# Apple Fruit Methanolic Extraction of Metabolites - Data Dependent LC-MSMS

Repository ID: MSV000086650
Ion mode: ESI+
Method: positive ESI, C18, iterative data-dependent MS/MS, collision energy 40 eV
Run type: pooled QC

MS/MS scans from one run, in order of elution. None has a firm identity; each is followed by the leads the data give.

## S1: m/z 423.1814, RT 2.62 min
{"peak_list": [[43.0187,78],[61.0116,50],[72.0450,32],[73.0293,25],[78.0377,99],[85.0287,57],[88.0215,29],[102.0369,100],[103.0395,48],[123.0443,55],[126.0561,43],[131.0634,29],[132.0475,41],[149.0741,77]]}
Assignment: Best ion formula, uncertain: C25H27O6+. This scan alone may not settle the call. Some main peaks are unassigned, so the spectrum may be mixed.

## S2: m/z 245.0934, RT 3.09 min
{"peak_list": [[41.0379,28,"C3H5+"],[43.0175,34,"C2H3O+"],[53.0381,15,"C4H5+"],[55.0549,100,"C4H7+"],[68.9639,28],[81.0713,33],[86.0953,17],[91.0548,24,"C7H7+"],[95.0471,24],[102.0119,22],[117.0582,20,"C8H7N+•"],[126.9852,23],[140.0503,13,"C10H6N+"],[203.0765,13]]}
Assignment: Best ion formula, uncertain: C13H13N2O3+. Estimated probability 0.78.

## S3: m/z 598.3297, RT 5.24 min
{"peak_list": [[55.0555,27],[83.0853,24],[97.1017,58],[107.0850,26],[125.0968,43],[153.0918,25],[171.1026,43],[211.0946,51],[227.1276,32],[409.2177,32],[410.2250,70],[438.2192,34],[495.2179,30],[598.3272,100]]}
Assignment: By mass alone: 171.1026 C9H15O3+, 125.0968 C8H13O+, 107.0850 C8H11+, 97.1017 C7H13+, 83.0853 C6H11+.

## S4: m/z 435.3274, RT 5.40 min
{"peak_list": [[55.0553,71,"C4H7+"],[69.0706,42,"C5H9+"],[91.0545,39,"C7H7+"],[95.0868,73],[107.0858,38,"C8H11+"],[119.0847,100],[123.0802,43,"C8H11O+"],[145.1016,74,"C11H13+"],[147.1186,41],[159.1162,98,"C12H15+"],[171.1178,61,"C13H15+"],[175.1483,44,"C13H19+"],[201.1644,60,"C15H21+"],[213.1665,43]]}
Assignment: Best ion formula, uncertain: C30H43O2+. Estimated probability 0.83.

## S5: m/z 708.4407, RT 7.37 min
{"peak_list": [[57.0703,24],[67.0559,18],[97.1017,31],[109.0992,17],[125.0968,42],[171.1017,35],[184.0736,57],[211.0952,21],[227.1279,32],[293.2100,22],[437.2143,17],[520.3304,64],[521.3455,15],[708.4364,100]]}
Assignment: By mass alone: 125.0968 C8H13O+, 97.1017 C7H13+, 57.0703 C4H9+.

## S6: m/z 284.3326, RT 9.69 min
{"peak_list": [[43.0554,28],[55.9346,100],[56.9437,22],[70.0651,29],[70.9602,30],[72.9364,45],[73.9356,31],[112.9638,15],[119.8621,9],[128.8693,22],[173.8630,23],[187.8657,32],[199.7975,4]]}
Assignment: Best ion formula, uncertain: C19H42N+. Some main peaks are unassigned, so the spectrum may be mixed.
